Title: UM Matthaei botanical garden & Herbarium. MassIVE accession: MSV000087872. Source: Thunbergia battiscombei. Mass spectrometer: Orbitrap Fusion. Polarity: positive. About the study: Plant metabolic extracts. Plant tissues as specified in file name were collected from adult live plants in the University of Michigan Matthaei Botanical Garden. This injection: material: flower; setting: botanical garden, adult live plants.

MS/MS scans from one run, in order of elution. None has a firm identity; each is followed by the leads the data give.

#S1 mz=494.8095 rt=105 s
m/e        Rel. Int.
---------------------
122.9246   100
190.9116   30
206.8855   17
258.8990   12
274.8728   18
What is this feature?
Likely inorganic or metal-containing ion. Estimated probability 0.80.

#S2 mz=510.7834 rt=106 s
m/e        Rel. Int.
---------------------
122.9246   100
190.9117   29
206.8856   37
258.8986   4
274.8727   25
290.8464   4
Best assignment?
Likely inorganic or metal-containing ion. Estimated probability 0.80.

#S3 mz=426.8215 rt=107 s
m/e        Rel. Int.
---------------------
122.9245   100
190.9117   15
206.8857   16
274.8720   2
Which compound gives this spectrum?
Likely inorganic or metal-containing ion. Estimated probability 0.80.

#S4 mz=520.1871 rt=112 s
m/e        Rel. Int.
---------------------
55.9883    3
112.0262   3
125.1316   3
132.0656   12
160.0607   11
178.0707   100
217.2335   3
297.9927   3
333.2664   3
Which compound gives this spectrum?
Ion formula probably C18H34NO16+. Estimated probability 0.85.
Fragment ions: m/z 132.0656 C5H10NO3+; m/z 160.0607 C6H10NO4+; m/z 178.0707 C6H12NO5+

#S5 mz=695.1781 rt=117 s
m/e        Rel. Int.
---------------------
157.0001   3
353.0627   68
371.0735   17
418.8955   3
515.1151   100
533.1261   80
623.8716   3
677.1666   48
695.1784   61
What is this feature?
Ion formula probably C29H36NaO18+. Estimated probability 0.60.
Fragment ions: m/z 353.0627 C17H14NaO7+; m/z 371.0735 C17H16NaO8+; m/z 515.1151 C23H24NaO12+ (C6H12O6 lost); m/z 533.1261 C23H26NaO13+ (C6H10O5 lost); m/z 677.1666 C29H34NaO17+ (H2O lost); m/z 695.1784 C29H36NaO18+ precursor

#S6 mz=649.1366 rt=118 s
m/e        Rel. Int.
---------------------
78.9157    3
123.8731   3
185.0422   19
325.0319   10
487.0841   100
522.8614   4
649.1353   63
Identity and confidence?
Tentatively q-Gal-glu, O=c1c(OC2OC(CO)C(O)C(O)C2O)c(-c2ccc(O)c(O)c2)oc2cc(OC3OC(CO)C(O)C(O)C3O)cc(O)c12 or a related isomer (C27H30O17, [M+Na]+). Estimated probability 0.52.
Fragment ions: m/z 185.0422 C6H10NaO5+; m/z 325.0319 C15H10NaO7+; m/z 487.0841 C21H20NaO12+ (C6H10O5 lost); m/z 649.1353 C27H30NaO17+ precursor

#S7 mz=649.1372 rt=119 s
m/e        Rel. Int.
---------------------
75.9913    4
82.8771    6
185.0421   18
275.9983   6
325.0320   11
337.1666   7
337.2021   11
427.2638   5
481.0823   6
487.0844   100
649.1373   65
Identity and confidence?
Likely Quercetin-3,4'-O-di-beta-glucoside, O=c1c(OC2OC(CO)C(O)C(O)C2O)c(-c2ccc(OC3OC(CO)C(O)C(O)C3O)c(O)c2)oc2cc(O)cc(O)c12 or a close isomer (C27H30O17, [M+Na]+). Class: Flavonoids. Estimated probability 0.84.
Possible structures for C27H30O17 [M+Na]+ (probability): q-Gal-glu, O=c1c(OC2OC(CO)C(O)C(O)C2O)c(-c2ccc(O)c(O)c2)oc2cc(OC3OC(CO)C(O)C(O)C3O)cc(O)c12 0.10; Quercetin 7,4'-diglucoside, O=c1c(O)c(-c2ccc(OC3OC(CO)C(O)C(O)C3O)c(O)c2)oc2cc(OC3OC(CO)C(O)C(O)C3O)cc(O)c12 0.04; Linocinamarin, O=c1c(OC2OC(CO)C(O)C(O)C2O)c(-c2ccc(O)cc2)oc2c(OC3OC(CO)C(O)C(O)C3O)c(O)cc(O)c12 0.04; Quercetin-3,4'-O-di-beta-glucoside, O=c1c(OC2OC(CO)C(O)C(O)C2O)c(-c2ccc(OC3OC(CO)C(O)C(O)C3O)c(O)c2)oc2cc(O)cc(O)c12 0.03; other 0.79
Fragment ions: m/z 185.0421 C6H10NaO5+; m/z 325.0320 C15H10NaO7+; m/z 481.0823 C17H21O16+ (C10H9NaO lost); m/z 487.0844 C21H20NaO12+ (C6H10O5 lost); m/z 649.1373 C27H30NaO17+ precursor

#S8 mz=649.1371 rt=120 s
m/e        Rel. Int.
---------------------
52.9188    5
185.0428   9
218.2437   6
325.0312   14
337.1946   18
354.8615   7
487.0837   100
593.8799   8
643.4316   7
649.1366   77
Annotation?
Likely Quercetin-3,4'-O-di-beta-glucoside, O=c1c(OC2OC(CO)C(O)C(O)C2O)c(-c2ccc(OC3OC(CO)C(O)C(O)C3O)c(O)c2)oc2cc(O)cc(O)c12 or a close isomer (C27H30O17, [M+Na]+). Estimated probability 0.83.
Possible structures for C27H30O17 [M+Na]+ (probability): q-Gal-glu, O=c1c(OC2OC(CO)C(O)C(O)C2O)c(-c2ccc(O)c(O)c2)oc2cc(OC3OC(CO)C(O)C(O)C3O)cc(O)c12 0.10; Quercetin 7,4'-diglucoside, O=c1c(O)c(-c2ccc(OC3OC(CO)C(O)C(O)C3O)c(O)c2)oc2cc(OC3OC(CO)C(O)C(O)C3O)cc(O)c12 0.04; Linocinamarin, O=c1c(OC2OC(CO)C(O)C(O)C2O)c(-c2ccc(O)cc2)oc2c(OC3OC(CO)C(O)C(O)C3O)c(O)cc(O)c12 0.04; Quercetin-3,4'-O-di-beta-glucoside, O=c1c(OC2OC(CO)C(O)C(O)C2O)c(-c2ccc(OC3OC(CO)C(O)C(O)C3O)c(O)c2)oc2cc(O)cc(O)c12 0.03; other 0.79
Fragment ions: m/z 185.0428 C6H10NaO5+; m/z 325.0312 C15H10NaO7+; m/z 487.0837 C21H20NaO12+ (C6H10O5 lost); m/z 649.1366 C27H30NaO17+ precursor

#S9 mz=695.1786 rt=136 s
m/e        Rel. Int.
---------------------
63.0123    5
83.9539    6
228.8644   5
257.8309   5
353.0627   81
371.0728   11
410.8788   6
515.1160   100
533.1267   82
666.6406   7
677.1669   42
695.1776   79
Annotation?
Ion formula probably C29H36NaO18+. Estimated probability 0.60.
Fragment ions: m/z 353.0627 C17H14NaO7+; m/z 371.0728 C17H16NaO8+; m/z 515.1160 C23H24NaO12+ (C6H12O6 lost); m/z 533.1267 C23H26NaO13+ (C6H10O5 lost); m/z 677.1669 C29H34NaO17+ (H2O lost); m/z 695.1776 C29H36NaO18+ precursor

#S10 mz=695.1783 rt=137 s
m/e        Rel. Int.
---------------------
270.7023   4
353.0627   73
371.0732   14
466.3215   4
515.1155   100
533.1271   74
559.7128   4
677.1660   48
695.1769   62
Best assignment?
Ion formula probably C29H36NaO18+. Estimated probability 0.60.
Fragment ions: m/z 353.0627 C17H14NaO7+; m/z 371.0732 C17H16NaO8+; m/z 515.1155 C23H24NaO12+ (C6H12O6 lost); m/z 533.1271 C23H26NaO13+ (C6H10O5 lost); m/z 695.1769 C29H36NaO18+ precursor

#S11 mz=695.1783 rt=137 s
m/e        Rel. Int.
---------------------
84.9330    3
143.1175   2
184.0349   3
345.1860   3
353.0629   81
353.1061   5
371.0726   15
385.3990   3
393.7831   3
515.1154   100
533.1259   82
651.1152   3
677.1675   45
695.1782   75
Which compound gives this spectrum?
Ion formula probably C29H36NaO18+. Estimated probability 0.60.
Fragment ions: m/z 353.0629 C17H14NaO7+; m/z 353.1061 C11H22NaO11+; m/z 371.0726 C17H16NaO8+; m/z 515.1154 C23H24NaO12+ (C6H12O6 lost); m/z 533.1259 C23H26NaO13+ (C6H10O5 lost); m/z 677.1675 C29H34NaO17+ (H2O lost); m/z 695.1782 C29H36NaO18+ precursor

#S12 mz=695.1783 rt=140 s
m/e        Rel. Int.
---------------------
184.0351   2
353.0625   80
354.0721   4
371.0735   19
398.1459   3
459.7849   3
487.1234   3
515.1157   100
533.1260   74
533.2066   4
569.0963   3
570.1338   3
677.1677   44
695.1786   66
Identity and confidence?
Ion formula probably C29H36NaO18+. Estimated probability 0.60.
Fragment ions: m/z 353.0625 C17H14NaO7+; m/z 371.0735 C17H16NaO8+; m/z 515.1157 C23H24NaO12+ (C6H12O6 lost); m/z 533.1260 C23H26NaO13+ (C6H10O5 lost); m/z 677.1677 C29H34NaO17+ (H2O lost); m/z 695.1786 C29H36NaO18+ precursor

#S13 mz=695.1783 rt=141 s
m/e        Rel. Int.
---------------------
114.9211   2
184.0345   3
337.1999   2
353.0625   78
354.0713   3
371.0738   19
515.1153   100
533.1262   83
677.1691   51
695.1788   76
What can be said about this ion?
Ion formula probably C29H36NaO18+. Estimated probability 0.60.
Fragment ions: m/z 353.0625 C17H14NaO7+; m/z 371.0738 C17H16NaO8+; m/z 515.1153 C23H24NaO12+ (C6H12O6 lost); m/z 533.1262 C23H26NaO13+ (C6H10O5 lost); m/z 677.1691 C29H34NaO17+ (H2O lost); m/z 695.1788 C29H36NaO18+ precursor

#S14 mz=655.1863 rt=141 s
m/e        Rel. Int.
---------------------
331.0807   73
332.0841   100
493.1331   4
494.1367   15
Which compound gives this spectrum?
Ion formula C29H35O17+; adduct and structure open.

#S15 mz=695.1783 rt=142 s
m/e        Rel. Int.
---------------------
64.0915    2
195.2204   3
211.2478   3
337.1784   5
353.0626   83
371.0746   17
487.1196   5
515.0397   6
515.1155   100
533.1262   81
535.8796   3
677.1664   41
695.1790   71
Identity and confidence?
Ion formula probably C29H36NaO18+. Estimated probability 0.60.
Fragment ions: m/z 353.0626 C17H14NaO7+; m/z 487.1196 C22H24NaO11+; m/z 515.1155 C23H24NaO12+ (C6H12O6 lost); m/z 533.1262 C23H26NaO13+ (C6H10O5 lost); m/z 677.1664 C29H34NaO17+ (H2O lost); m/z 695.1790 C29H36NaO18+ precursor

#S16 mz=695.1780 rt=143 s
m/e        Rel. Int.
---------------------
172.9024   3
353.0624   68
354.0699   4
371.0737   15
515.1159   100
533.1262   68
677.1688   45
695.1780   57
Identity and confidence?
Ion formula probably C29H36NaO18+. Estimated probability 0.60.
Fragment ions: m/z 353.0624 C17H14NaO7+; m/z 371.0737 C17H16NaO8+; m/z 515.1159 C23H24NaO12+ (C6H12O6 lost); m/z 533.1262 C23H26NaO13+ (C6H10O5 lost); m/z 677.1688 C29H34NaO17+ (H2O lost); m/z 695.1780 C29H36NaO18+ precursor

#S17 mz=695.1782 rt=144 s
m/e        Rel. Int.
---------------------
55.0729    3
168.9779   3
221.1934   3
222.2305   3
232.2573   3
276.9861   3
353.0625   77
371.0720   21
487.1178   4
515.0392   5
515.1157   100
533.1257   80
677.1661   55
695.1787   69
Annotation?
Ion formula probably C29H36NaO18+. Estimated probability 0.60.
Fragment ions: m/z 353.0625 C17H14NaO7+; m/z 515.1157 C23H24NaO12+ (C6H12O6 lost); m/z 533.1257 C23H26NaO13+ (C6H10O5 lost); m/z 695.1787 C29H36NaO18+ precursor

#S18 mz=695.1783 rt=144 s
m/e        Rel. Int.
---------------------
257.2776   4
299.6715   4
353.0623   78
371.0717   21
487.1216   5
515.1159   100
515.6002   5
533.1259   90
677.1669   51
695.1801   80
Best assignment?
Ion formula probably C29H36NaO18+. Estimated probability 0.60.
Fragment ions: m/z 353.0623 C17H14NaO7+; m/z 487.1216 C22H24NaO11+; m/z 515.1159 C23H24NaO12+ (C6H12O6 lost); m/z 533.1259 C23H26NaO13+ (C6H10O5 lost); m/z 677.1669 C29H34NaO17+ (H2O lost); m/z 695.1801 C29H36NaO18+ precursor

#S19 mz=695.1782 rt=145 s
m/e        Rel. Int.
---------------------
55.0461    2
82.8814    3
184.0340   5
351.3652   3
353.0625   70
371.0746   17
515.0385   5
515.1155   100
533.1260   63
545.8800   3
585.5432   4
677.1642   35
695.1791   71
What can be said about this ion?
Ion formula probably C29H36NaO18+. Estimated probability 0.60.
Fragment ions: m/z 353.0625 C17H14NaO7+; m/z 515.1155 C23H24NaO12+ (C6H12O6 lost); m/z 533.1260 C23H26NaO13+ (C6H10O5 lost); m/z 695.1791 C29H36NaO18+ precursor

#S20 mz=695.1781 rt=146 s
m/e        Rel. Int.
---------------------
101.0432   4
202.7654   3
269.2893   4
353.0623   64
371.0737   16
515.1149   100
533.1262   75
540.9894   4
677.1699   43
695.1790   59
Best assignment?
Ion formula probably C29H36NaO18+. Estimated probability 0.60.
Fragment ions: m/z 353.0623 C17H14NaO7+; m/z 371.0737 C17H16NaO8+; m/z 515.1149 C23H24NaO12+ (C6H12O6 lost); m/z 533.1262 C23H26NaO13+ (C6H10O5 lost); m/z 677.1699 C29H34NaO17+ (H2O lost); m/z 695.1790 C29H36NaO18+ precursor

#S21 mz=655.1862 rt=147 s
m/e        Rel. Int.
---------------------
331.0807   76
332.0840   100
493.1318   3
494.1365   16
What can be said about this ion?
Ion formula C29H35O17+; adduct and structure open.

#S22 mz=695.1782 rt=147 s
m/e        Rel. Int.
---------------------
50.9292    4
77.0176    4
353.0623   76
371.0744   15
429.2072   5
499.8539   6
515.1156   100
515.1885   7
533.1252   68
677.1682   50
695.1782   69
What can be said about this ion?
Ion formula probably C29H36NaO18+. Estimated probability 0.60.
Fragment ions: m/z 353.0623 C17H14NaO7+; m/z 371.0744 C17H16NaO8+; m/z 515.1156 C23H24NaO12+ (C6H12O6 lost); m/z 515.1885 C25H32NaO10+ (C4H4O8 lost); m/z 533.1252 C23H26NaO13+ (C6H10O5 lost); m/z 677.1682 C29H34NaO17+ (H2O lost); m/z 695.1782 C29H36NaO18+ precursor

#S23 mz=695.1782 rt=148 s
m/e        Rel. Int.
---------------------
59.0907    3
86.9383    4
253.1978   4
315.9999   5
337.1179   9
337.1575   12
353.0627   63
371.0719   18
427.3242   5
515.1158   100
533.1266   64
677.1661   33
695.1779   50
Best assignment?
Ion formula probably C29H36NaO18+. Estimated probability 0.60.
Fragment ions: m/z 353.0627 C17H14NaO7+; m/z 515.1158 C23H24NaO12+ (C6H12O6 lost); m/z 533.1266 C23H26NaO13+ (C6H10O5 lost); m/z 695.1779 C29H36NaO18+ precursor

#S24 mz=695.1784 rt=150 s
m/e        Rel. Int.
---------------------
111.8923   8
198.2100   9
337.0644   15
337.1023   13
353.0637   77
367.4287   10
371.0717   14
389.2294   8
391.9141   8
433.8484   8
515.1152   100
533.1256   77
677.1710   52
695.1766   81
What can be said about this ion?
Ion formula probably C29H36NaO18+. Estimated probability 0.60.
Fragment ions: m/z 353.0637 C17H14NaO7+; m/z 515.1152 C23H24NaO12+ (C6H12O6 lost); m/z 533.1256 C23H26NaO13+ (C6H10O5 lost); m/z 695.1766 C29H36NaO18+ precursor

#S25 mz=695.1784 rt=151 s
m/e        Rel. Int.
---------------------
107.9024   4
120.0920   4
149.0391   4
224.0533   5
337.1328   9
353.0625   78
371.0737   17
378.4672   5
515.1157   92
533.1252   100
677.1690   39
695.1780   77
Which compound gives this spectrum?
Ion formula probably C29H36NaO18+. Estimated probability 0.60.
Fragment ions: m/z 353.0625 C17H14NaO7+; m/z 371.0737 C17H16NaO8+; m/z 515.1157 C23H24NaO12+ (C6H12O6 lost); m/z 533.1252 C23H26NaO13+ (C6H10O5 lost); m/z 677.1690 C29H34NaO17+ (H2O lost); m/z 695.1780 C29H36NaO18+ precursor

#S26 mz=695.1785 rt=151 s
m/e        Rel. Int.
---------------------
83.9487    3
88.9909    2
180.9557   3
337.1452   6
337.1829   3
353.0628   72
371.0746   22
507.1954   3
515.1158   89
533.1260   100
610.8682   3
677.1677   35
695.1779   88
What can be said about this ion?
Ion formula probably C29H36NaO18+. Estimated probability 0.60.
Fragment ions: m/z 353.0628 C17H14NaO7+; m/z 371.0746 C17H16NaO8+; m/z 515.1158 C23H24NaO12+ (C6H12O6 lost); m/z 533.1260 C23H26NaO13+ (C6H10O5 lost); m/z 677.1677 C29H34NaO17+ (H2O lost); m/z 695.1779 C29H36NaO18+ precursor

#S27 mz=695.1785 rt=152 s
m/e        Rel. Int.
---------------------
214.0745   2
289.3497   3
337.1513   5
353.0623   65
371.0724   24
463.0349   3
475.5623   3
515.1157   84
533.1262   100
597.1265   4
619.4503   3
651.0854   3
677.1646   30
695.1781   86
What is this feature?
Ion formula probably C29H36NaO18+. Estimated probability 0.60.
Fragment ions: m/z 353.0623 C17H14NaO7+; m/z 515.1157 C23H24NaO12+ (C6H12O6 lost); m/z 533.1262 C23H26NaO13+ (C6H10O5 lost); m/z 695.1781 C29H36NaO18+ precursor

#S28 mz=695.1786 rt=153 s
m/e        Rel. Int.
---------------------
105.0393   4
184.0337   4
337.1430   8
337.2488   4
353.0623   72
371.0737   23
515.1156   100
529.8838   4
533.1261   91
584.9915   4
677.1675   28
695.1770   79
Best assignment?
Ion formula probably C29H36NaO18+. Estimated probability 0.60.
Fragment ions: m/z 337.1430 C21H21O4+; m/z 353.0623 C17H14NaO7+; m/z 371.0737 C17H16NaO8+; m/z 515.1156 C23H24NaO12+ (C6H12O6 lost); m/z 533.1261 C23H26NaO13+ (C6H10O5 lost); m/z 677.1675 C29H34NaO17+ (H2O lost); m/z 695.1770 C29H36NaO18+ precursor

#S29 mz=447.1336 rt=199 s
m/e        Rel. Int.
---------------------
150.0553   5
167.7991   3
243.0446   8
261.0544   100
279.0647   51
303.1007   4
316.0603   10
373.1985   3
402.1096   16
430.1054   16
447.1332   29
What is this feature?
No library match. Ranked ion formulas (unconfirmed): C28H19N2O4+ (score 0.71, explains 71%); C20H23N4O6S+ (score 0.28, explains 81%). If C28H19N2O4+: fragment formulas: 316.0603 C19H10NO4+, 279.0647 C17H11O4+, 261.0544 C17H9O3+, 150.0553 C8H8NO2+.
